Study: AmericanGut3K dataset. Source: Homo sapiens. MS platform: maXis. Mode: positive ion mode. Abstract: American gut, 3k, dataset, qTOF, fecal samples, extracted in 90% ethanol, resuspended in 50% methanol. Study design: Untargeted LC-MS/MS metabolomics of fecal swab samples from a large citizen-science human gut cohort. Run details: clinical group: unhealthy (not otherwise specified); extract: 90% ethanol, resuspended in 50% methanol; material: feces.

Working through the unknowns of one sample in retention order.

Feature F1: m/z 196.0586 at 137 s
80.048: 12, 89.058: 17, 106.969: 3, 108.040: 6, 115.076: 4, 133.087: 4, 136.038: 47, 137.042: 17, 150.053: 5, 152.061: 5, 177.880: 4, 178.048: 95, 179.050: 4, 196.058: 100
Neutral losses: H2O to 178.048, C2H4O2 to 136.038.

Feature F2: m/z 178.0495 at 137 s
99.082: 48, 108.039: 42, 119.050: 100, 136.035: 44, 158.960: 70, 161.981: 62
Best ion formula, uncertain: C9H8NO3+.

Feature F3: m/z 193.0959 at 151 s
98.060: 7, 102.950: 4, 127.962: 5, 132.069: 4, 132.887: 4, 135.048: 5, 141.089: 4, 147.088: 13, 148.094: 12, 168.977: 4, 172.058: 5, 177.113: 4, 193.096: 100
Ion formula C10H13N2O2+; adduct and structure open. A better scan would help confirm this.

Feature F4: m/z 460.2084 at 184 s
121.085: 6 (C5H13O3+), 156.077: 5, 164.072: 8, 174.885: 6, 181.029: 10, 202.984: 7, 253.095: 12 (C15H13N2O2+), 255.106: 6, 281.091: 53 (C16H13N2O3+), 283.032: 7, 283.085: 6, 286.074: 10, 299.103: 54 (C16H15N2O4+), 299.969: 5, 300.079: 6, 300.107: 13, 304.092: 7 (C14H14N3O5+), 316.138: 10 (C14H22NO7+), 317.112: 100 (C16H17N2O5+), 318.113: 25, 318.163: 7, 321.063: 11, 322.831: 6, 332.965: 6, 348.189: 6, 360.086: 6, 377.261: 6, 383.184: 7, 401.183: 10, 430.048: 9, 439.925: 6, 443.128: 6, 445.728: 7, 448.249: 15, 458.193: 10, 460.207: 63 (C23H30N3O7+ (precursor))
Best ion formula, uncertain: C23H30N3O7+. A better scan would help confirm this. Estimated probability 0.72.

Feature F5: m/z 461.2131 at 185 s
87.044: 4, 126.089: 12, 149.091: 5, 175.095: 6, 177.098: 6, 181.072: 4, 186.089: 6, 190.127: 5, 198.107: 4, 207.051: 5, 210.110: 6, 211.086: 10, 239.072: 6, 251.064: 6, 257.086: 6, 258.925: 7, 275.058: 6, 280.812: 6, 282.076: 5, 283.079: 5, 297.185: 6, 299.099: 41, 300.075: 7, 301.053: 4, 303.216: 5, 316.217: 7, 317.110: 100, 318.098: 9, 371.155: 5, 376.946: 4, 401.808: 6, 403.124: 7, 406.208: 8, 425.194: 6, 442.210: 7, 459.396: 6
No confident match or formula.

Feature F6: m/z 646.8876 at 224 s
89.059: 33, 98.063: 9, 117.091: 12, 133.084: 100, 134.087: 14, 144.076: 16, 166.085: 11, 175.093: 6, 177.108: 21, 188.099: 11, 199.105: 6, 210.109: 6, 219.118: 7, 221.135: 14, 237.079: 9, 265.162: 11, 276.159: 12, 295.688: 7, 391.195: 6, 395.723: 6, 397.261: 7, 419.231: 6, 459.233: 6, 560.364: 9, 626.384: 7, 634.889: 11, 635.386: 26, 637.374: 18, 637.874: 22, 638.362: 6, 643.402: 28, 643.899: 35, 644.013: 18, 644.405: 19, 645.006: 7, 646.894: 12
Fragments with one fitting formula: 144.076 C5H10N3O2+, 89.059 C4H9O2+.

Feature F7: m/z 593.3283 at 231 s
164.071: 3, 166.084: 5, 179.090: 3, 180.099: 4, 196.981: 3, 207.119: 3, 211.119: 15 (C9H15N4O2+), 225.137: 4 (C15H17N2+), 240.158: 3, 263.127: 4, 271.141: 5, 272.147: 3, 273.159: 3, 279.068: 3, 283.134: 3, 284.141: 4, 285.159: 29 (C17H21N2O2+), 286.166: 3, 301.152: 5, 325.153: 4 (C19H21N2O3+), 343.164: 96 (C19H23N2O4+), 344.172: 100 (C19H24N2O4+•), 345.179: 28 (C19H25N2O4+), 346.179: 5, 397.210: 4, 466.222: 5 (C27H32NO6+), 467.239: 4, 468.254: 27 (C31H34NO3+), 469.249: 13 (C30H33N2O3+), 470.263: 17 (C26H36N3O5+), 471.270: 5, 472.266: 4, 530.261: 3, 569.964: 3, 591.311: 28, 593.333: 97 (C33H45N4O6+ (precursor))
C33H45N4O6+; most likely C33H44N4O6 as [M+H]+. No structure assigned. Likely class: Tetrapyrroles and derivatives. Estimated probability 0.85.
Candidates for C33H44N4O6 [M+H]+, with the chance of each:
- CCC1=C(C)C(=O)NC1CC1=NC(=Cc2[nH]c(CC3NC(=O)C(CC)C3C)c(C)c2CCC(=O)O)C(CCC(=O)O)=C1C (in silico) 0.12
- CCC=C(C)C(Cc1[nH]c(C=C2N=C(CC3NC(=O)C(C)=C3CC)C(C)=C2CCC(=O)O)c(CCC(=O)O)c1C)NC=O 0.04
- something else 0.84

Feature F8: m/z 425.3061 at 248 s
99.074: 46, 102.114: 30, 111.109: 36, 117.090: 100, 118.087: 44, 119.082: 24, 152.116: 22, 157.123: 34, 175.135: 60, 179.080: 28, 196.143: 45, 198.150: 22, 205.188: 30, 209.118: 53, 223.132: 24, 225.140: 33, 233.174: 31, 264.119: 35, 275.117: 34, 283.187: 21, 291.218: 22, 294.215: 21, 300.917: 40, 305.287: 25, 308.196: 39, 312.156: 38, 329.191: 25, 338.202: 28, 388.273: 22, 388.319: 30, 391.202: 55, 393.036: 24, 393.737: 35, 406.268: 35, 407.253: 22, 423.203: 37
Fragments with one fitting formula: 157.123 C9H17O2+, 118.087 C5H12NO2+.
